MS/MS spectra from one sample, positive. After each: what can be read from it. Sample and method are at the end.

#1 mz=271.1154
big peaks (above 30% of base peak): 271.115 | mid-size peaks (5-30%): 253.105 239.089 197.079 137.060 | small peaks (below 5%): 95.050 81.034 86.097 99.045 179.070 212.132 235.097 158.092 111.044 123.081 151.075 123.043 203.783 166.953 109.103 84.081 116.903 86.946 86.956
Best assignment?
Precursor loses H2O to 253.105, CH4O to 239.089. Tentative formulas, best first: C9H15N6O4+ (score 0.57, explains 76%). Top candidate: [M+H]+ of C9H14N6O4. If C9H15N6O4+: assigned ions: 253.105 C9H13N6O3+, 239.089 C8H11N6O3+, 197.079 C6H9N6O2+, 158.092 C6H12N3O2+, 99.045 C5H7O2+, 86.097 C5H12N+, 84.081 C5H10N+, 81.034 C5H5O+. Eluted at 221 s.

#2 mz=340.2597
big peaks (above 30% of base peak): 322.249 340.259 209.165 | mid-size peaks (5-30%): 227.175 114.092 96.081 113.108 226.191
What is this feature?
[M+H]+ of C18H33N3O3, probably O=C1CCCCCNC(=O)CCCCCNC(=O)CCCCCN1. Likely class: Lactams. (p = 0.75). Eluted at 226 s.
Peak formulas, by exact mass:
- 96.081: C6H10N+
- 113.108: C6H13N2+
- 114.092: C6H12NO+
- 209.165: C12H21N2O+
- 226.191: C12H24N3O+
- 227.175: C12H23N2O2+
- 322.249: C18H32N3O2+
- 340.259: C18H34N3O3+ (precursor)
Ranked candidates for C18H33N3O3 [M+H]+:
- O=C1CCCCCNC(=O)CCCCCNC(=O)CCCCCN1 0.75
- not listed 0.25

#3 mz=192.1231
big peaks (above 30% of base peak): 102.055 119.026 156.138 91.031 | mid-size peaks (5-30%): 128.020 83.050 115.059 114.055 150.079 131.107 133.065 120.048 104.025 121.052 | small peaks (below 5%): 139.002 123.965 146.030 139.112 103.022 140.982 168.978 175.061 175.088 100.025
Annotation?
Likely formula C8H17NO4 ([M+H]+, ion C8H18NO4+). Much of the strong signal is not assigned to this ion. Eluted at 226 s.

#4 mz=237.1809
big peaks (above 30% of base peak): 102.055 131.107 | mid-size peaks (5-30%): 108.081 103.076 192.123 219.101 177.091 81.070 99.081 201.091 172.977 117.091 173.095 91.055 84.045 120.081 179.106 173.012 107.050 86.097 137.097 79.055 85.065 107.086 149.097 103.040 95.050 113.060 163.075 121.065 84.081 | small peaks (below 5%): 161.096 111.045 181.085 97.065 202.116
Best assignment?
Tentative composition C10H25N2O4+. (p = 0.84). Eluted at 226 s.
Peak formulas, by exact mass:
- 79.055: C6H7+
- 81.070: C6H9+
- 84.045: C4H6NO+
- 84.081: C5H10N+
- 85.065: C5H9O+
- 86.097: C5H12N+
- 91.055: C7H7+
- 95.050: C6H7O+
- 97.065: C6H9O+
- 99.081: C6H11O+
- 102.055: C4H8NO2+
- 103.040: C4H7O3+
- 103.076: C5H11O2+
- 107.050: C7H7O+
- 107.086: C8H11+
- 108.081: C7H10N+
- 111.045: C6H7O2+
- 113.060: C6H9O2+
- 117.091: C6H13O2+
- 120.081: C8H10N+
- 121.065: C8H9O+
- 131.107: C7H15O2+
- 137.097: C9H13O+
- 192.123: C8H18NO4+

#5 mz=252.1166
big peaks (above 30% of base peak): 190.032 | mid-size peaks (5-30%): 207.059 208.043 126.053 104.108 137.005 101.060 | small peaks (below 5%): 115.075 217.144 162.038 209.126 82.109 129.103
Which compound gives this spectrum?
Precursor loses C2H7N to 207.059. Tentative formulas, best first: C12H18N3OS+ (score 0.09, explains 34%). Eluted at 227 s.

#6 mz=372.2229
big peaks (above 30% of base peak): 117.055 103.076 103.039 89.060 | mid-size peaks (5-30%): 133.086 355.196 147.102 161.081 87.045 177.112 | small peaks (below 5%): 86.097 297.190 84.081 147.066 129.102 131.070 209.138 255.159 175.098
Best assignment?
[M+NH4]+ of C15H30O9, probably COC(=O)COCCOCCOCCOCCOCCOCCO. Likely class: Carboxylic acids and derivatives. (p = 0.71). Eluted at 245 s.
Peak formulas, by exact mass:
- 87.045: C4H7O2+
- 89.060: C4H9O2+
- 103.039: C4H7O3+
- 103.076: C5H11O2+
- 117.055: C5H9O3+
- 133.086: C6H13O3+
- 147.102: C7H15O3+
- 161.081: C7H13O4+
- 177.112: C8H17O4+
- 355.196: C15H31O9+
Ranked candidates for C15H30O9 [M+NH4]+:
- COC(=O)COCCOCCOCCOCCOCCOCCO 0.71
- O=C(O)CCOCCOCCOCCOCCOCCOCCO 0.05
- not listed 0.24

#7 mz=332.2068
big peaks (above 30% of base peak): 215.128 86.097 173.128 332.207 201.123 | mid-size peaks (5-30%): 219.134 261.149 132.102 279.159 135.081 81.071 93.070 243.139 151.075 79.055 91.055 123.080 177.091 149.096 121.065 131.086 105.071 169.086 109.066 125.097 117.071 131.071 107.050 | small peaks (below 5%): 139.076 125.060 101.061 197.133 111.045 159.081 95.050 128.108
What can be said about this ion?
Tentative composition C16H30NO6+. (p = 0.58). Eluted at 258 s.
Peak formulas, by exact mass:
- 79.055: C6H7+
- 81.071: C6H9+
- 86.097: C5H12N+
- 91.055: C7H7+
- 93.070: C7H9+
- 95.050: C6H7O+
- 101.061: C5H9O2+
- 105.071: C8H9+
- 107.050: C7H7O+
- 109.066: C7H9O+
- 111.045: C6H7O2+
- 117.071: C9H9+
- 121.065: C8H9O+
- 123.080: C8H11O+
- 125.060: C7H9O2+
- 125.097: C8H13O+
- 128.108: C7H14NO+
- 131.071: C6H11O3+
- 131.086: C10H11+
- 132.102: C6H14NO2+
- 135.081: C9H11O+
- 139.076: C8H11O2+
- 149.096: C10H13O+
- 151.075: C9H11O2+
- 159.081: C11H11O+
- 169.086: C9H13O3+
- 177.091: C11H13O2+
- 197.133: C15H17+
- 215.128: C11H19O4+
- 243.139: C16H19O2+
- 261.149: C16H21O3+
- 279.159: C16H23O4+
- 332.207: C16H30NO6+ (precursor)

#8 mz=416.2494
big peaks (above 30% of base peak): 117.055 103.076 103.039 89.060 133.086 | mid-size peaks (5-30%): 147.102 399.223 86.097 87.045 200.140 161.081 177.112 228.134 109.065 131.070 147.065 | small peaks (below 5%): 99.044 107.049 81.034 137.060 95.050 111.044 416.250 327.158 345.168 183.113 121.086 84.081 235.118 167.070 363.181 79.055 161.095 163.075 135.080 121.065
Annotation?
Likely formula C17H34O10 ([M+NH4]+, ion C17H38NO10+). (p = 0.90). Eluted at 262 s.
Peak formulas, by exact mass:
- 81.034: C5H5O+
- 87.045: C4H7O2+
- 89.060: C4H9O2+
- 95.050: C6H7O+
- 99.044: C5H7O2+
- 103.039: C4H7O3+
- 103.076: C5H11O2+
- 107.049: C7H7O+
- 109.065: C7H9O+
- 111.044: C6H7O2+
- 117.055: C5H9O3+
- 131.070: C6H11O3+
- 133.086: C6H13O3+
- 137.060: C8H9O2+
- 147.065: C6H11O4+
- 147.102: C7H15O3+
- 161.081: C7H13O4+
- 177.112: C8H17O4+
- 399.223: C17H35O10+
- 416.250: C17H38NO10+ (precursor)

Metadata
Organism: Pseudo-nitzschia antarctica
Instrument: Q Exactive
Preparation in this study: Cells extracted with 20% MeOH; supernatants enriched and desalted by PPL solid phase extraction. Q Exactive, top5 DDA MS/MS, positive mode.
Study design: Non-targeted metabolomics of cell extracts from several Pseudo-nitzschia diatom species, compared with standards of domoic acid related compounds. The design compares species, with one extract per species.
Extract: 20% methanol
Material: cell extract
Method: Q Exactive, positive mode, top5 DDA
Data set: Pseudonitzschia Cell Extracts 191228
